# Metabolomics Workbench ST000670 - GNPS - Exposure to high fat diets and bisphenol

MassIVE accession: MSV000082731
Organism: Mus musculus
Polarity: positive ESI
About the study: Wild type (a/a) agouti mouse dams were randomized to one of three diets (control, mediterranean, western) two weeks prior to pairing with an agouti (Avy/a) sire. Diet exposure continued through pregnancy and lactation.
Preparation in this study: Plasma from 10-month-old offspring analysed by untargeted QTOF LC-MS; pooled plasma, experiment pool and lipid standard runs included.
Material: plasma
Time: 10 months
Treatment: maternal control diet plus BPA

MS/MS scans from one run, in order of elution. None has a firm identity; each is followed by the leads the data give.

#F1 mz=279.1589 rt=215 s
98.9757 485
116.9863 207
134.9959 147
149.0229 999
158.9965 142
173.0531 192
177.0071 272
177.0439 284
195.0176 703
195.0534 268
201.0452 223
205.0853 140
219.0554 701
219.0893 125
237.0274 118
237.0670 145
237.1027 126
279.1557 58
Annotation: C16H23O4+; most likely C16H22O4 as [M+H]+. No structure assigned. Much of the strong signal is not assigned to this ion.

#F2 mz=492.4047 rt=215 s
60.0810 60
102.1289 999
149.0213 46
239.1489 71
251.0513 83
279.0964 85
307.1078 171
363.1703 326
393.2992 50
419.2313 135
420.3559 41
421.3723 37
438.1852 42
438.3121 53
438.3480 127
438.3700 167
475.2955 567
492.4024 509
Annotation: Tentative composition C30H54NO4+. This scan alone may not settle the call.
Fragment ions: 60.0810: C3H10N+; 102.1289: C6H16N+; 393.2992: C24H41O4+; 438.3480: C30H46O2+•; 492.4024: C30H54NO4+ precursor

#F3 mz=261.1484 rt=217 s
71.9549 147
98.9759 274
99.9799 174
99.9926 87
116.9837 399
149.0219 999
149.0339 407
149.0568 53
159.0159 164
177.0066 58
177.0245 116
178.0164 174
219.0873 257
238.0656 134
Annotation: Tentative composition C16H21O3+. This scan alone may not settle the call.

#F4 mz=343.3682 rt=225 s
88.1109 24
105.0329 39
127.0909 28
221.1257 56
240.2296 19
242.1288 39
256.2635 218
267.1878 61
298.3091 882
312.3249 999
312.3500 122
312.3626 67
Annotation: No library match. Candidate ion formulas, none certain: C21H47N2O+ 0.58. If right, neutral C21H46N2O, [M+H]+. If C21H47N2O+: peaks explained: 312.3249 C20H42NO+, 298.3091 C19H40NO+, 256.2635 C16H34NO+. Precursor loses CH5N to 312.3249, C2H7N to 298.3091.

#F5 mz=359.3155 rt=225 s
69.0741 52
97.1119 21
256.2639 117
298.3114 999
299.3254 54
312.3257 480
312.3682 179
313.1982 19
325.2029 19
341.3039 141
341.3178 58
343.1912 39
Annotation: The ion is C21H43O4+. Much of the strong signal is not assigned to this ion.

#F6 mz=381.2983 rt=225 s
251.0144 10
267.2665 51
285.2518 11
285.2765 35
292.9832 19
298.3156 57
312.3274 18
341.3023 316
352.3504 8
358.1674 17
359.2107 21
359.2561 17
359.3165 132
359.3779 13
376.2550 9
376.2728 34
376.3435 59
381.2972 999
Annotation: The ion is C21H42NaO4+. This ion alone may not settle the call.

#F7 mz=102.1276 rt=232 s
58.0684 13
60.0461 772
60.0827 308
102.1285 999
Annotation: Tentative composition C6H16N+.

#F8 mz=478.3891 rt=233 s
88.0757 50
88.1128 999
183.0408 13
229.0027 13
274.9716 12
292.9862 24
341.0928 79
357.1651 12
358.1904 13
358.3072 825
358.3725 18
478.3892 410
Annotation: Tentative composition C29H52NO4+. This scan alone may not settle the call.
Fragment ions: 88.0757: C4H10NO+; 88.1128: C5H14N+; 478.3892: C29H52NO4+ precursor

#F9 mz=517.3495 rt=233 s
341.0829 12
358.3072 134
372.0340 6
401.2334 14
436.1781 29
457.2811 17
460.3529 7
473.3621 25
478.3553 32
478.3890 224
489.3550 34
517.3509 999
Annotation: The ion is C29H50NaO6+. This ion alone may not settle the call.

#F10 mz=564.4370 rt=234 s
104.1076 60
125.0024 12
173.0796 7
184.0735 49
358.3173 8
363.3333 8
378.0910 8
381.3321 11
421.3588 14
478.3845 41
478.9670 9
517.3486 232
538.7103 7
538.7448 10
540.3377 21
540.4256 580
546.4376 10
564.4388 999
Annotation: Tentative composition C30H63NO6P+.

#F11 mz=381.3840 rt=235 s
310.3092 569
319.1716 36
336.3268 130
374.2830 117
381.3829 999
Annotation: Tentative composition C24H49N2O+.
Fragment ions: 310.3092: C20H40NO+; 336.3268: C22H42NO+; 381.3829: C24H49N2O+ precursor
Structure candidates for C24H49N2O [M]+, most likely first: 11% 1-(4,4-dimethylpiperazin-4-ium-1-yl)octadecan-1-one, CCCCCCCCCCCCCCCCCC(=O)N1CC[N+](C)(C)CC1; 89% not listed

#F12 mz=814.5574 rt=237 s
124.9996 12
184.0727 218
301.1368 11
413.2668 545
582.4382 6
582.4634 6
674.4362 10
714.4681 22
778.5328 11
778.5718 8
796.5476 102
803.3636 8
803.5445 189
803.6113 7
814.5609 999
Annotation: Tentative composition C44H81NO10P+.
Fragment ions: 184.0727: C5H15NO4P+; 714.4681: C38H69NO9P+; 796.5476: C44H79NO9P+; 814.5609: C44H81NO10P+ precursor
Structure candidates for C44H80NO10P [M+H]+, most likely first: 6% CCCCCCCCCCCCCCC=COCC(COP(=O)([O-])OCC[N+](C)(C)C)OC(=O)CCCC=CCC1C(O)CC(=O)C1C=CC(O)CCCCC; 4% CCCCCCCCCCCCCCC=COC(COC(=O)CCCC=CCC1C(O)CC(=O)C1C=CC(O)CCCCC)COP(=O)([O-])OCC[N+](C)(C)C; 90% not listed

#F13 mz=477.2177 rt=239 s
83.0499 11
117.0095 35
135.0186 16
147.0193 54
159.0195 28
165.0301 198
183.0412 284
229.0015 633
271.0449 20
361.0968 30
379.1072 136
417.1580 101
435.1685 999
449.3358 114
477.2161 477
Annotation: Tentative composition C22H39O7P2+.
Fragment ions: 165.0301: C5H10O4P+; 229.0015: C5H11O6P2+; 379.1072: C15H25O7P2+; 417.1580: C19H31O6P2+; 435.1685: C19H33O7P2+; 477.2161: C22H39O7P2+ precursor

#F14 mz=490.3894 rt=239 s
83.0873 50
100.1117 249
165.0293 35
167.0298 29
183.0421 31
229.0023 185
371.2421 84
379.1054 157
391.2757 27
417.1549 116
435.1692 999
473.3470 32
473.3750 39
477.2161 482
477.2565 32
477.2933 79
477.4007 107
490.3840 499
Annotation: Tentative composition C30H52NO4+. This scan alone may not settle the call. Much of the strong signal is not assigned to this ion.

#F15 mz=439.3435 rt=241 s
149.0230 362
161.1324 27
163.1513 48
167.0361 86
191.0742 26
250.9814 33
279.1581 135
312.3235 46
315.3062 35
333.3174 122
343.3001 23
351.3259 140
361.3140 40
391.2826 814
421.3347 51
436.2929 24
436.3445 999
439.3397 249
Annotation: C26H47O5+; most likely C26H46O5 as [M+H]+. No structure assigned. This scan alone may not settle the call.
Fragment ions: 149.0230: C8H5O3+; 333.3174: C23H41O+; 351.3259: C23H43O2+; 391.2826: C24H39O4+; 421.3347: C26H45O4+; 439.3397: C26H47O5+ precursor
Structure candidates for C26H46O5 [M+H]+, most likely first: 37% CCCCCCCCCCCCCCCCCC=C1CC(CO)(COC(C)=O)OC1=O; 63% not listed

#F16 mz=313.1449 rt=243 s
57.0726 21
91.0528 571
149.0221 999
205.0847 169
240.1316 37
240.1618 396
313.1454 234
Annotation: Tentative composition C19H21O4+. This scan alone may not settle the call.

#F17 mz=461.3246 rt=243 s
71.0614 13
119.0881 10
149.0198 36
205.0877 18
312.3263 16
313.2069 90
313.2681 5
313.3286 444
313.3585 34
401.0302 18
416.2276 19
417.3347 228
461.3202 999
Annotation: The ion is C26H46NaO5+. This ion alone may not settle the call.

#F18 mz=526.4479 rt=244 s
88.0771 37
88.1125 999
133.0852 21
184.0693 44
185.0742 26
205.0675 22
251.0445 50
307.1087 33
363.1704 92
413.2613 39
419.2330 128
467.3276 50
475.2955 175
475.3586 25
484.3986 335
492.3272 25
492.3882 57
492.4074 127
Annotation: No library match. Candidate ion formulas, none certain: C31H60NO5+ 0.28. Precursor loses C3H6 to 484.3986. Small ions: 88.1125 C5H14N+.

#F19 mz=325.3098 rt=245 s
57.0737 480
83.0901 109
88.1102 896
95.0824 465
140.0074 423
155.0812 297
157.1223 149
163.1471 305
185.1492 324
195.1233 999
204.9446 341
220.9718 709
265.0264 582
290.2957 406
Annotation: The ion is C21H41O2+. This ion alone may not settle the call.

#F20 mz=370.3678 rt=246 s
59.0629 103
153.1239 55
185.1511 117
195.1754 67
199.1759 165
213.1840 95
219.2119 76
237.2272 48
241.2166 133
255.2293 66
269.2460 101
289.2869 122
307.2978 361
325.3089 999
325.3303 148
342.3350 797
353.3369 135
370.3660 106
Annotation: Tentative composition C23H48NO2+.
Fragment ions: 195.1754: C13H23O+; 213.1840: C13H25O2+; 241.2166: C15H29O2+; 269.2460: C17H33O2+; 307.2978: C21H39O+; 325.3089: C21H41O2+; 342.3350: C21H44NO2+; 370.3660: C23H48NO2+ precursor

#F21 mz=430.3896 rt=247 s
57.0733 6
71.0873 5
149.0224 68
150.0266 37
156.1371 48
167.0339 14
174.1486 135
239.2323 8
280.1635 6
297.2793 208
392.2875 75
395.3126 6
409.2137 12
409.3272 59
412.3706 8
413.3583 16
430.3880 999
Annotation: C25H52NO4+; most likely C25H51NO4 as [M+H]+. No structure assigned. This scan alone may not settle the call.
Fragment ions: 174.1486: C9H20NO2+; 297.2793: C19H37O2+; 430.3880: C25H52NO4+ precursor

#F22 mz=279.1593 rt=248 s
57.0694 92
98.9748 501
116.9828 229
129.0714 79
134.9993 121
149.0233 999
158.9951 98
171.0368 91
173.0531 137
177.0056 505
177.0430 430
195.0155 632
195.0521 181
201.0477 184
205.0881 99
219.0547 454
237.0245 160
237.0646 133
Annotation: C16H23O4+; most likely C16H22O4 as [M+H]+. No structure assigned. Much of the strong signal is not assigned to this ion.

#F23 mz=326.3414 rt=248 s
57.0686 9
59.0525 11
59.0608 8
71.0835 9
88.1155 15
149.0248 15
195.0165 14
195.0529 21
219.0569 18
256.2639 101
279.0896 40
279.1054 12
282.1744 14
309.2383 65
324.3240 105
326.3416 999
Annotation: Tentative composition C21H44NO+.

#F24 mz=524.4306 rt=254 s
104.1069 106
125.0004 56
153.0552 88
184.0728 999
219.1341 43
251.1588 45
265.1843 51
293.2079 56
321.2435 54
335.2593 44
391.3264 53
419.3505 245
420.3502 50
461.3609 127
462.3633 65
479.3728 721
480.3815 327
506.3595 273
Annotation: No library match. No confident formula. Precursor loses C2H7N to 479.3728. Small ions: 104.1069 C5H14NO+.

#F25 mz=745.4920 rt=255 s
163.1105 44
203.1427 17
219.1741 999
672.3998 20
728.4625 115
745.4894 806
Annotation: [M+NH4]+ of C44H61N3O6; best candidate, uncertain: CC(C)(C)c1cc(Cn2c(=O)n(Cc3cc(C(C)(C)C)c(O)c(C(C)(C)C)c3)c(=O)n(Cc3cc(C(C)(C)C)c(O)c(C(C)(C)C)c3)c2=O)ccc1O.
Fragment ions: 219.1741: C15H23O+; 728.4625: C44H62N3O6+; 745.4894: C44H65N4O6+ precursor
Structure candidates for C44H61N3O6 [M+NH4]+, most likely first: 67% CC(C)(C)c1cc(Cn2c(=O)n(Cc3cc(C(C)(C)C)c(O)c(C(C)(C)C)c3)c(=O)n(Cc3cc(C(C)(C)C)c(O)c(C(C)(C)C)c3)c2=O)ccc1O; 33% not listed
